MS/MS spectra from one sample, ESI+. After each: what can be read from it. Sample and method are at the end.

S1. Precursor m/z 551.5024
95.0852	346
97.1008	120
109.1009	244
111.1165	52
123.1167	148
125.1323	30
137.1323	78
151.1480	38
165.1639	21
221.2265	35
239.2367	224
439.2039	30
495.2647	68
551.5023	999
Ion formula C35H67O4+; adduct and structure open. Confidence 1.00. It comes off at 4332 s.
Peaks:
- 95.0852 C7H11+
- 97.1008 C7H13+
- 109.1009 C8H13+
- 111.1165 C8H15+
- 123.1167 C9H15+
- 125.1323 C9H17+
- 137.1323 C10H17+
- 151.1480 C11H19+
- 165.1639 C12H21+
- 221.2265 C16H29+
- 239.2367 C16H31O+
- 551.5023 C35H67O4+ (precursor)

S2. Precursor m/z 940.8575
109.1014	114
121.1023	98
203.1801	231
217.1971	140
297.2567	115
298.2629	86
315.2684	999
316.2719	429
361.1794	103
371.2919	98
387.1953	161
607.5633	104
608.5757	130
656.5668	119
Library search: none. No formula scored well. Small ions: 109.1014 C8H13+. It comes off at 4340 s.

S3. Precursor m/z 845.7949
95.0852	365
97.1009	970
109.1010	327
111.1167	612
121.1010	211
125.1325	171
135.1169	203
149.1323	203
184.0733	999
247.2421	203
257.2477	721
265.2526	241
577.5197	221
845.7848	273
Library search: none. No formula scored well. Small ions: 149.1323 C11H17+, 135.1169 C10H15+, 125.1325 C9H17+, 121.1010 C9H13+, 111.1167 C8H15+, 109.1010 C8H13+, 97.1009 C7H13+, 95.0852 C7H11+. It comes off at 4342 s.

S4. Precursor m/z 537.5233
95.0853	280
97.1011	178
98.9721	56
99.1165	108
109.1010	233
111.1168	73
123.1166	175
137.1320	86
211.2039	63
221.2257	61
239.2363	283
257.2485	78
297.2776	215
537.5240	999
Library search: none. Tentative formulas, best first: C35H69O3+ 0.78. If right, neutral C35H68O3, [M+H]+. Assuming C35H69O3+: assigned ions: 297.2776 C19H37O2+, 257.2485 C16H33O2+, 239.2363 C16H31O+, 221.2257 C16H29+, 137.1320 C10H17+, 123.1166 C9H15+, 111.1168 C8H15+, 109.1010 C8H13+, 99.1165 C7H15+, 97.1011 C7H13+, 95.0853 C7H11+. It comes off at 4346 s.

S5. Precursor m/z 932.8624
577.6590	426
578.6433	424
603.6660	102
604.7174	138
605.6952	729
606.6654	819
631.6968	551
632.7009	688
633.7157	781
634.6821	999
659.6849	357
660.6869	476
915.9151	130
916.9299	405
Ion formula probably C59H114NO6+. It comes off at 4347 s.

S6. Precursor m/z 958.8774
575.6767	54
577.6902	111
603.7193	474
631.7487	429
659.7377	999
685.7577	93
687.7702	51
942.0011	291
Ion formula C61H116NO6+; adduct and structure open. A better scan would help confirm this. It comes off at 4347 s.

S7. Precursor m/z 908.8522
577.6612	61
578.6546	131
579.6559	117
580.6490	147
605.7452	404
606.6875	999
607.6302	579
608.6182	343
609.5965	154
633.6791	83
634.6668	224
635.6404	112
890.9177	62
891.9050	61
Ion formula probably C57H112NO6+. What was isolated is the M+2 isotope of that ion. It comes off at 4348 s.

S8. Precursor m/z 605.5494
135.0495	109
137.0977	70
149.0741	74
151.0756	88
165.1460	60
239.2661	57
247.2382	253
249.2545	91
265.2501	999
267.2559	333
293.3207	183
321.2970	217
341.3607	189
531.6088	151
Ion formula probably C39H73O4+. It comes off at 4350 s.

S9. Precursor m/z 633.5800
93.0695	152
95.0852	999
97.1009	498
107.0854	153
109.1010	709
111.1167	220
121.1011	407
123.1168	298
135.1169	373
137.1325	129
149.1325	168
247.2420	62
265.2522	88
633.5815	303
Ion formula probably C41H77O4+. Confidence 0.81. It comes off at 4358 s.
Peaks:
- 93.0695 C7H9+
- 95.0852 C7H11+
- 97.1009 C7H13+
- 107.0854 C8H11+
- 109.1010 C8H13+
- 111.1167 C8H15+
- 121.1011 C9H13+
- 123.1168 C9H15+
- 135.1169 C10H15+
- 137.1325 C10H17+
- 149.1325 C11H17+
- 247.2420 C18H31+
- 265.2522 C18H33O+
- 633.5815 C41H77O4+ (precursor)

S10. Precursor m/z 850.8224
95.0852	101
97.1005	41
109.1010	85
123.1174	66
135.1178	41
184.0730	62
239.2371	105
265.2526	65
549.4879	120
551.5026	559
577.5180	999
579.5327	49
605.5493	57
Ion formula probably C54H108NO5+. A better scan would help confirm this. Much of the strong signal is not assigned to this ion. It comes off at 4360 s.

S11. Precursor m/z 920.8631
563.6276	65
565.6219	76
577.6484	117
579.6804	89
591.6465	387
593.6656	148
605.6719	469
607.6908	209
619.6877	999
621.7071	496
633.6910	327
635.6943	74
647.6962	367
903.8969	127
Ion formula probably C58H114NO6+. It comes off at 4367 s.

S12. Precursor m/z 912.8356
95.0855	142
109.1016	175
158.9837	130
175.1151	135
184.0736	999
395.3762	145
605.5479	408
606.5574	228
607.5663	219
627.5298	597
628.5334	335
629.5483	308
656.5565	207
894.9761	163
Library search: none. No formula scored well. Small ions: 109.1016 C8H13+, 95.0855 C7H11+. It comes off at 4368 s.

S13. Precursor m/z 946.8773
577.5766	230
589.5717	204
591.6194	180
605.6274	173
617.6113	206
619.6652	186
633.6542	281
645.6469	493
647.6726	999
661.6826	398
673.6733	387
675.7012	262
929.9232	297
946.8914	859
Ion formula probably C60H116NO6+. Likely class: Glycerolipids. Confidence 0.80. It comes off at 4377 s.
Peaks:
- 633.6542 C43H85O2+
- 647.6726 C44H87O2+
- 661.6826 C45H89O2+
- 675.7012 C46H91O2+

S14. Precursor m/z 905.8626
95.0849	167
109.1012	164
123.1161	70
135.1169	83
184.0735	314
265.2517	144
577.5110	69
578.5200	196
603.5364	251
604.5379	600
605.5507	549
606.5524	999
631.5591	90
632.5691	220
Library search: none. No formula scored well. Small ions: 135.1169 C10H15+, 123.1161 C9H15+, 109.1012 C8H13+, 95.0849 C7H11+. It comes off at 4378 s.

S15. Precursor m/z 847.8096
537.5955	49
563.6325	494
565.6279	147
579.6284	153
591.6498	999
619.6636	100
Ion formula probably C55H107O5+. A better scan would help confirm this. Much of the strong signal is not assigned to this ion. It comes off at 4380 s.

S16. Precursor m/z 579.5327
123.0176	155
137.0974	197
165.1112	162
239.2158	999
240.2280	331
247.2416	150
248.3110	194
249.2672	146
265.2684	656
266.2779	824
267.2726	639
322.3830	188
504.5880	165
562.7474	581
Ion formula C37H71O4+; adduct and structure open. A better scan would help confirm this. It comes off at 4381 s.

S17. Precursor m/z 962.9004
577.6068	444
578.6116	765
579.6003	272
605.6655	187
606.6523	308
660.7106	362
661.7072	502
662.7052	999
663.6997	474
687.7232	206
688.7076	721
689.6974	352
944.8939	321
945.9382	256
Ion formula probably C61H118NO6+. What was isolated is the M+2 isotope of that ion. It comes off at 4384 s.

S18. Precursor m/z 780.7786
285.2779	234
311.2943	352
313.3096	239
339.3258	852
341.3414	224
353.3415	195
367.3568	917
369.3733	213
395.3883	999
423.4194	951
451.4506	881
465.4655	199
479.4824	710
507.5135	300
Ion formula probably C50H102NO4+. It comes off at 4388 s.
Peaks:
- 285.2779 C18H37O2+
- 311.2943 C20H39O2+
- 313.3096 C20H41O2+
- 339.3258 C22H43O2+
- 341.3414 C22H45O2+
- 353.3415 C23H45O2+
- 367.3568 C24H47O2+
- 369.3733 C24H49O2+
- 395.3883 C26H51O2+
- 423.4194 C28H55O2+
- 451.4506 C30H59O2+
- 465.4655 C31H61O2+
- 479.4824 C32H63O2+
- 507.5135 C34H67O2+

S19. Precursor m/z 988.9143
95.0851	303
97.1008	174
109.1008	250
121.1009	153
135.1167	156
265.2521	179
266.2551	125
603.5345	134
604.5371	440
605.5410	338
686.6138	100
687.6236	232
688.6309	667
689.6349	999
Ion formula probably C63H120NO6+. What was isolated is the M+2 isotope of that ion. It comes off at 4389 s.

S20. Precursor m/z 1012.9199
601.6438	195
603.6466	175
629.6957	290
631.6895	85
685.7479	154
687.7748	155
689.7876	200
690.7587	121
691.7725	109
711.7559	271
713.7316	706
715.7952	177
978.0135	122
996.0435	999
Ion formula C65H122NO6+; adduct and structure open. A better scan would help confirm this. It comes off at 4392 s.

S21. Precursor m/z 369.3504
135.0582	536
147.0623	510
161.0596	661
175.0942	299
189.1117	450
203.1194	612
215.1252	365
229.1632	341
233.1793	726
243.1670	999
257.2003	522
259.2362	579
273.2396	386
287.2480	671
Ion formula C27H45+; adduct and structure open. A better scan would help confirm this. Much of the strong signal is not assigned to this ion. It comes off at 4394 s.

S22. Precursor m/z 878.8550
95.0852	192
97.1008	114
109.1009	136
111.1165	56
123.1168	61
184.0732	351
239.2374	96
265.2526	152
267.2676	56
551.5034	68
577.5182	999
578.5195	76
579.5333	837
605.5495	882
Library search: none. No formula scored well. Small ions: 123.1168 C9H15+, 111.1165 C8H15+, 109.1009 C8H13+, 97.1008 C7H13+, 95.0852 C7H11+. It comes off at 4394 s.

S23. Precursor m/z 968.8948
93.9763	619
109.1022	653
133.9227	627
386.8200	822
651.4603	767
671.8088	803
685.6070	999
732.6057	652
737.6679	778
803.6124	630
Ion formula probably C63H118NO5+. A better scan would help confirm this. It comes off at 4399 s.

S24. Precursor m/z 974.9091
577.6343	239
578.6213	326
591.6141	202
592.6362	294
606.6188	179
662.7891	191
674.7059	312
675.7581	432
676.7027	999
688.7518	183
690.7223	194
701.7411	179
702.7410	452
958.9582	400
Ion formula probably C62H120NO6+. It comes off at 4402 s.

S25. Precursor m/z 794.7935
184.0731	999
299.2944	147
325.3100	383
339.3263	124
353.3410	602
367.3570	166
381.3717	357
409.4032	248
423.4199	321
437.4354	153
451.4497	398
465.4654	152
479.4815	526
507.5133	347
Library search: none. No formula scored well. It comes off at 4408 s.

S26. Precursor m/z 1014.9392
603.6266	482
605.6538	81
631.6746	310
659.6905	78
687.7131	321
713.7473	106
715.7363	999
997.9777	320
Ion formula C65H124NO6+; adduct and structure open. A better scan would help confirm this. It comes off at 4414 s.

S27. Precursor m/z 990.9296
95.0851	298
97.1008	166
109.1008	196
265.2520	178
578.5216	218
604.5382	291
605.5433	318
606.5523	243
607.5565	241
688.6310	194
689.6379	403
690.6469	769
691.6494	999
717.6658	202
Ion formula probably C63H122NO6+. What was isolated is the M+2 isotope of that ion. It comes off at 4417 s.

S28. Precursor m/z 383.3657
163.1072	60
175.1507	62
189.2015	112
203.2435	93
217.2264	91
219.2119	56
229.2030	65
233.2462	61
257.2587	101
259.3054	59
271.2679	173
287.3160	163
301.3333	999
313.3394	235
Ion formula C28H47+; adduct and structure open. A better scan would help confirm this. Much of the strong signal is not assigned to this ion. It comes off at 4420 s.

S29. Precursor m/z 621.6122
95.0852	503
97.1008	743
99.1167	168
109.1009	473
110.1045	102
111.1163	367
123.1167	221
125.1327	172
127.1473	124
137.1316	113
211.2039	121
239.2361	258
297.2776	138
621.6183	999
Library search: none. No formula scored well. Small ions: 125.1327 C9H17+, 123.1167 C9H15+, 111.1163 C8H15+, 109.1009 C8H13+, 99.1167 C7H15+, 97.1008 C7H13+, 95.0852 C7H11+. It comes off at 4421 s.

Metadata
Sample origin: Homo sapiens
Mass spectrometer: LTQ Orbitrap Velos
Study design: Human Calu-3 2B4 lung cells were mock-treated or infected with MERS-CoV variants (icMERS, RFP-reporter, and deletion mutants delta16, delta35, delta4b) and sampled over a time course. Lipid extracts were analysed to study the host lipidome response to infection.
Time: 12 hours
Treatment: MERS-CoV expressing RFP infection
Method: lipidomics, positive mode
Material: Calu-3 2B4 cells
Dataset: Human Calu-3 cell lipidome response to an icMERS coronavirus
